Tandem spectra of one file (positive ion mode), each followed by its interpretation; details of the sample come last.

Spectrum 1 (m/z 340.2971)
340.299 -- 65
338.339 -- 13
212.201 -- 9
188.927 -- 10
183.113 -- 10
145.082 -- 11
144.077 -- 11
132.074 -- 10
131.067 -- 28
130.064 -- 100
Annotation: Tentative formulas, best first: C19H38N3O2+ (53% of fragment height). RT = 10.3 min

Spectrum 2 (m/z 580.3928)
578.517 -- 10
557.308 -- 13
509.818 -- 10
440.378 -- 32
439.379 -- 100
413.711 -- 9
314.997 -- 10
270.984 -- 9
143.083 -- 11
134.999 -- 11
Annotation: Ion formula probably C29H59NO8P+. This scan alone may not settle the call. RT = 12.1 min.
Peaks: 439.379 C27H51O4+

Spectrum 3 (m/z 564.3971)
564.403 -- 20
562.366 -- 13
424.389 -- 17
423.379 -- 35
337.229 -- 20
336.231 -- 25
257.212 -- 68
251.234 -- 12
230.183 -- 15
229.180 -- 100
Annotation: Mass differences fit C2H8NO4P to 423.379. RT = 12.4 min

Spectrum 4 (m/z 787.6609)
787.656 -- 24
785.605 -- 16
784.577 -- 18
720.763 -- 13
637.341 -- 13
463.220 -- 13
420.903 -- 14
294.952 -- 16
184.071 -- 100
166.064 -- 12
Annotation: Ion formula probably C45H90N2O6P+. The selected precursor is its M+2 isotope peak. RT = 12.5 min

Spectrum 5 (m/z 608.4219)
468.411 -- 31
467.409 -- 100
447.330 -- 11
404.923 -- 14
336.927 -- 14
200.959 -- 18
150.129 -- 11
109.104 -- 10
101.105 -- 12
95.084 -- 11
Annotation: Tentative formulas, best first: C31H64NO6P2+ (56% of fragment height). Low-mass fragments fit 150.129 C10H16N+. RT = 12.9 min

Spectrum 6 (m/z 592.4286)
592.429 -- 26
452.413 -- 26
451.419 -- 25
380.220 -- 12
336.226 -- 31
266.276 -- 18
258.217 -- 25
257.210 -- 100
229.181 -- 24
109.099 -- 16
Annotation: Unassigned. RT = 13.1 min

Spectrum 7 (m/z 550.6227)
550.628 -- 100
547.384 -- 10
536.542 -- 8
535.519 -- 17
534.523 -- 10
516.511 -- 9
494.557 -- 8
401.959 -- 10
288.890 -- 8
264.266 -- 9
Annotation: Mass differences fit C4H8 to 494.557. RT = 14.5 min

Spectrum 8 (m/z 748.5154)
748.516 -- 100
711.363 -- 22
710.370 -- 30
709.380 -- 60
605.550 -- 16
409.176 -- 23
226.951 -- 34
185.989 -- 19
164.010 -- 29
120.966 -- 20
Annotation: Unassigned. RT = 14.5 min

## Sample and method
Sample origin: Fusobacterium periodonticum
Mass spectrometer: maXis
Material: biofilm extract
Dataset: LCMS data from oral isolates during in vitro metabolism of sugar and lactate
Keywords: oral bacteria
